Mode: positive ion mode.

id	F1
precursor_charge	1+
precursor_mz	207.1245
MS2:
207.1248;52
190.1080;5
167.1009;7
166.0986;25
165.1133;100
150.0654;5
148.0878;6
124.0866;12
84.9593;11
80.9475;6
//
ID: Best ion formula, uncertain: C10H15N4O+. A better scan would help confirm this. RT = 422 s.
Peak assignments: 124.0866 C6H10N3+ (loss of C4H5NO); 150.0654 C7H8N3O+ (loss of C3H7N); 165.1133 C8H13N4+ (loss of C2H2O); 207.1248 precursor

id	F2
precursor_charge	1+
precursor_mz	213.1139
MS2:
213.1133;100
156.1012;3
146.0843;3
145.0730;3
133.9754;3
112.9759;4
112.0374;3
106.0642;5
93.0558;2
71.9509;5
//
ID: Best ion formula, uncertain: C12H13N4+. Another ion of the same compound would help confirm this. RT = 422 s

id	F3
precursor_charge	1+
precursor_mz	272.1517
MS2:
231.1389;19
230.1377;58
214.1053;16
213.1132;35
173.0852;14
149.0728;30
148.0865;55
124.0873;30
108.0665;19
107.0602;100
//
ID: Low-mass fragments fit 148.0865 C8H10N3+, 107.0602 C6H7N2+. RT = 424 s

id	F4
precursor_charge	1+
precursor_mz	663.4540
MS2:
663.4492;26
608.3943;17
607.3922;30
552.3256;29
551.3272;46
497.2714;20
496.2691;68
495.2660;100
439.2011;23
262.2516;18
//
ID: Likely Tris(2,4-di-tert-butylphenyl)phosphate, CC(C)(C)c1ccc(OP(=O)(Oc2ccc(C(C)(C)C)cc2C(C)(C)C)Oc2ccc(C(C)(C)C)cc2C(C)(C)C)c(C(C)(C)C)c1 or a close isomer (C42H63O4P, [M+H]+). RT = 425 s

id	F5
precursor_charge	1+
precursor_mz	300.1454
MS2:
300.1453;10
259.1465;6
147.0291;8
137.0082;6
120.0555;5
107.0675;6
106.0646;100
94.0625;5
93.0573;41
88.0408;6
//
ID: Low-mass fragments fit 120.0555 C6H6N3+, 106.0646 C7H8N+. Candidate ion formulas, none certain: C14H22NO6+ 0.17. RT = 427 s

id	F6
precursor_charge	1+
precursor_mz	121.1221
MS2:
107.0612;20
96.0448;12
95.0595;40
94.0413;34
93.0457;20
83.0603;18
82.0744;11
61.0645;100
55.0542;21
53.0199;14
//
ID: The ion at 61.0645 would be the monomer if this is a proton-bound dimer. Low-mass fragments fit 61.0645 C3H9O+. RT = 427 s

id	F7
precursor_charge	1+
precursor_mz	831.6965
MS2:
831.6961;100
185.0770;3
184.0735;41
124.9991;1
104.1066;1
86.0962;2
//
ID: Probably SM 42:1;O3, C47H95N2O7P, as [M+H]+. Another ion of the same compound would help confirm this. RT = 429 s.
Peak assignments: 86.0962 C5H12N+; 184.0735 C5H15NO4P+; 831.6961 precursor

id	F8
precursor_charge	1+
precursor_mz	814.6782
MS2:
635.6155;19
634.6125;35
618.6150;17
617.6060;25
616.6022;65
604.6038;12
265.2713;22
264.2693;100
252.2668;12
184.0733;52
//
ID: Neutral losses: C6H12O6 to 634.6125. RT = 432 s

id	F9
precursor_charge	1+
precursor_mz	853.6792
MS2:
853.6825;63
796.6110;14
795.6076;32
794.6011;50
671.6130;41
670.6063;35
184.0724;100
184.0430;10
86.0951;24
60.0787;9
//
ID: No confident match or formula. RT = 435 s

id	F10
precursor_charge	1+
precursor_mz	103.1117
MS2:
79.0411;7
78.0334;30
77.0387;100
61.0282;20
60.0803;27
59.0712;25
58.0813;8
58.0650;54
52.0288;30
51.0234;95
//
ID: Low-mass fragments fit 60.0803 C3H10N+, 58.0650 C3H8N+. RT = 437 s

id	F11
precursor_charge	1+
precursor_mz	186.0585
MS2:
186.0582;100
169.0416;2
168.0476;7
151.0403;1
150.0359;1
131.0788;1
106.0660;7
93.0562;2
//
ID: Likely formula C8H11NO2S ([M+H]+, ion C8H12NO2S+). Class: Pyridines and derivatives. A better scan would help confirm this. RT = 439 s.
Peak assignments: 93.0562 C6H7N+•; 106.0660 C7H8N+ (loss of CH4O2S); 168.0476 C8H10NOS+ (loss of H2O); 186.0582 precursor

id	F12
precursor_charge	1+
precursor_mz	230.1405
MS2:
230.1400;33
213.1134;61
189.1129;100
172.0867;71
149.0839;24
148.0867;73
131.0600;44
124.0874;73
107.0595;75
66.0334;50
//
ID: Best ion formula, uncertain: C12H16N5+. RT = 440 s.
Peak assignments: 66.0334 C4H4N+; 107.0595 C6H7N2+; 124.0874 C6H10N3+; 131.0600 C8H7N2+ (loss of C4H9N3); 148.0867 C8H10N3+ (loss of C4H6N2); 172.0867 C10H10N3+ (loss of C2H6N2); 189.1129 C10H13N4+ (loss of C2H3N); 213.1134 C12H13N4+ (loss of NH3); 230.1400 precursor

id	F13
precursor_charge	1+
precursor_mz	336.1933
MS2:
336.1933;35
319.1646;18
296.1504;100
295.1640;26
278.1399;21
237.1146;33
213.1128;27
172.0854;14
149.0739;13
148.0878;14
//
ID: No confident match or formula. RT = 440 s

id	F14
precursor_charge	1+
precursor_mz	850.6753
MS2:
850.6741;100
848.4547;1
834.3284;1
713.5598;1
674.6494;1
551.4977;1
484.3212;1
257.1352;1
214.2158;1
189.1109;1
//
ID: Composition C48H93NNaO9+; not identified further. Another ion of the same compound would help confirm this. RT = 450 s

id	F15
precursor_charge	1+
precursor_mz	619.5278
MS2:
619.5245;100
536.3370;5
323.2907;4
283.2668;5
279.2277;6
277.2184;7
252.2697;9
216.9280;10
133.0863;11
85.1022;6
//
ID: Low-mass fragments fit 133.0863 C6H13O3+. RT = 453 s

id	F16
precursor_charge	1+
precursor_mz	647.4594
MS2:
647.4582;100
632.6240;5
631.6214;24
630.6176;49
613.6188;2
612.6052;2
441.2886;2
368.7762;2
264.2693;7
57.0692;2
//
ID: Composition C42H64O3P+; not identified further. A better scan would help confirm this. RT = 458 s

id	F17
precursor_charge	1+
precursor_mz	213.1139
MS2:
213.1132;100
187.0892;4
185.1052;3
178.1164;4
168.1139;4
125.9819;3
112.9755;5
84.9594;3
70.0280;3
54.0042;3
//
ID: Best ion formula, uncertain: C12H13N4+. A better scan would help confirm this. RT = 462 s

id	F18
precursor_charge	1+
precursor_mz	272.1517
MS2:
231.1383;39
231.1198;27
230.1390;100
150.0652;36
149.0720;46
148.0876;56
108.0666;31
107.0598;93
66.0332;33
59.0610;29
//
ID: Low-mass fragments fit 107.0598 C6H7N2+, 66.0332 C4H4N+. Candidate ion formulas, none certain: C14H18N5O+ 0.15. RT = 463 s

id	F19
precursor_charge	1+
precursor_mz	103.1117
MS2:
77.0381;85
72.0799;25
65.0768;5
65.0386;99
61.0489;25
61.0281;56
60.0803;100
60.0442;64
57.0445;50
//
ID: Likely formula C6H14O ([M+H]+, ion C6H15O+). Some main peaks are unassigned, so the spectrum may be mixed. RT = 463 s

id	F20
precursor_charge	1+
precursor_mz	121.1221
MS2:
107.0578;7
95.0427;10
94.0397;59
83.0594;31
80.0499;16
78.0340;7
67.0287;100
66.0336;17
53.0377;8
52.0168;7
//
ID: Unassigned. RT = 468 s

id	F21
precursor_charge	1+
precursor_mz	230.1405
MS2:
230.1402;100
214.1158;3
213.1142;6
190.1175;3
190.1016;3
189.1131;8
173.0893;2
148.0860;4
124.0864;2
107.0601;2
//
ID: Best ion formula, uncertain: C12H16N5+. RT = 471 s.
Peak assignments: 107.0601 C6H7N2+; 124.0864 C6H10N3+; 148.0860 C8H10N3+ (loss of C4H6N2); 189.1131 C10H13N4+ (loss of C2H3N); 213.1142 C12H13N4+ (loss of NH3); 230.1402 precursor

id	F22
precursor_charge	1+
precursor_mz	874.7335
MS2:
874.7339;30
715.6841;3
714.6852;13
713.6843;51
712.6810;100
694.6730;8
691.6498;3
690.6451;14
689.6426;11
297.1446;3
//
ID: Likely formula C50H99NO10 ([M+H]+, ion C50H100NO10+). A better scan would help confirm this. RT = 471 s.
Peak assignments: 712.6810 C44H90NO5+; 874.7339 precursor

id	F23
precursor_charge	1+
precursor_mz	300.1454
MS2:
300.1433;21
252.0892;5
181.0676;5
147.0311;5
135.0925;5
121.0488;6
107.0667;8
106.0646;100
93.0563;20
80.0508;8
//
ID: Candidate ion formulas, none certain: C14H22NO6+ 0.51. Under C14H22NO6+: fragments: 121.0488 C4H9O4+, 106.0646 C7H8N+. RT = 481 s

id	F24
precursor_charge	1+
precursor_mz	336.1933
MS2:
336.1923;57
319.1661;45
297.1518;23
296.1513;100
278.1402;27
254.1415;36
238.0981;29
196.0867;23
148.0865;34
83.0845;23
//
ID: Neutral losses: NH3 to 319.1661. Low-mass fragments fit 148.0865 C8H10N3+. RT = 481 s

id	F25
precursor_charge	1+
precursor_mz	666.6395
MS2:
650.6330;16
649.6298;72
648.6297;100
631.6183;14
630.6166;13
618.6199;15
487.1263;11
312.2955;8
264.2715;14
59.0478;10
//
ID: Composition C42H84NO4+; not identified further. A better scan would help confirm this. RT = 481 s

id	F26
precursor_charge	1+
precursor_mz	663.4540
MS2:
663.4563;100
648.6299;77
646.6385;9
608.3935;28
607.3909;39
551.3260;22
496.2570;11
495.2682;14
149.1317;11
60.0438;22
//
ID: Composition C42H64O4P+; not identified further. RT = 483 s

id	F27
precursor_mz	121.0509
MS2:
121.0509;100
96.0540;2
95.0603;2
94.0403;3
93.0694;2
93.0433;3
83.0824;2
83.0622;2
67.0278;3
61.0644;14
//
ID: Best ion formula, uncertain: C5H5N4+. The call may need more than this one scan. RT = 483 s

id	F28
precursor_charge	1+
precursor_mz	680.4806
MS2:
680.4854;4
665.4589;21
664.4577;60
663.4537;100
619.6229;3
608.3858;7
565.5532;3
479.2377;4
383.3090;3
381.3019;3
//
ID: Likely Tris(2,4-di-tert-butylphenyl)phosphate, CC(C)(C)c1ccc(OP(=O)(Oc2ccc(C(C)(C)C)cc2C(C)(C)C)Oc2ccc(C(C)(C)C)cc2C(C)(C)C)c(C(C)(C)C)c1 (C42H63O4P, [M+NH4]+). Class: Organic phosphoric acids and derivatives. A better scan would help confirm this. RT = 484 s.
Peak assignments: 608.3858 C37H55NO4P+ (loss of C5H12); 663.4537 C42H64O4P+ (loss of NH3); 680.4854 precursor
Structure candidates for C42H63O4P [M+NH4]+, most likely first: Tris(2,4-di-tert-butylphenyl)phosphate, CC(C)(C)c1ccc(OP(=O)(Oc2ccc(C(C)(C)C)cc2C(C)(C)C)Oc2ccc(C(C)(C)C)cc2C(C)(C)C)c(C(C)(C)C)c1, p=0.75; not listed, p=0.25

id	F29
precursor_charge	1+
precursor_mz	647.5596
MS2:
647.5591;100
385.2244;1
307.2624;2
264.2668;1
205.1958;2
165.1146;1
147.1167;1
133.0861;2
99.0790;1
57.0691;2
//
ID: Composition C39H76NaO5+; not identified further. Another ion of the same compound would help confirm this. RT = 488 s

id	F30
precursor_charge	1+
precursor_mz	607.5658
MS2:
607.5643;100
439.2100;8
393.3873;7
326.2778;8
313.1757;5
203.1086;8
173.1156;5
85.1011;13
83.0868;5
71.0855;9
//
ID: Best ion formula, uncertain: C39H75O4+. RT = 494 s

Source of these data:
Sample origin: Mus musculus
Sample: method: lipidomics CSH positive MS/MS; material: gastric antrum isolated glands
Project: Metabolomics Workbench ST000354 - GNPS - Metabolite comparison of mouse gastric tissue and glands
Tags: Metabolomics Workbench, ST000354
Accession: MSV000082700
